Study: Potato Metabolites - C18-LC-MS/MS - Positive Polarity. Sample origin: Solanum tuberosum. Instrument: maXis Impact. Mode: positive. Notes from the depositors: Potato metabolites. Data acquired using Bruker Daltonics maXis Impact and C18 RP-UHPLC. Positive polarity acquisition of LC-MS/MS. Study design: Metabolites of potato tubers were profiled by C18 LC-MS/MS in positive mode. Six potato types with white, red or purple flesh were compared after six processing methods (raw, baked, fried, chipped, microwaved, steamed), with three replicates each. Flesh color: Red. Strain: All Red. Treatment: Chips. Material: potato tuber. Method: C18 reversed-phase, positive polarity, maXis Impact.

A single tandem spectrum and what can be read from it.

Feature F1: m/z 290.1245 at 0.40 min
83.049 21 C5H7O+
84.045 14 C4H6NO+
111.044 100 C6H7O2+
112.047 15
114.054 25 C5H8NO2+
117.053 16
121.075 18
130.048 20
135.093 16
140.070 15 C7H10NO2+
142.051 21 C6H8NO3+
152.071 14 C8H10NO2+
162.075 12 C6H12NO4+
163.086 18
164.070 14 C9H10NO2+
175.119 28
181.095 14
183.112 14
192.067 12
199.106 13
200.092 14 C9H14NO4+ (loss of C3H6O3)
228.089 13
237.085 13
238.074 13
271.130 19
274.127 12
288.142 16
290.125 52 C12H20NO7+ precursor
Result: [M+H]+ of C12H19NO7; a weak lead is O=CC(NCc1ccc(CO)o1)C(O)C(O)C(O)CO or something close to it. This scan alone may not settle the call. Estimated probability 0.59.
Possible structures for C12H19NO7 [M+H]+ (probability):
- O=CC(NCc1ccc(CO)o1)C(O)C(O)C(O)CO, p=0.14
- something else, p=0.86
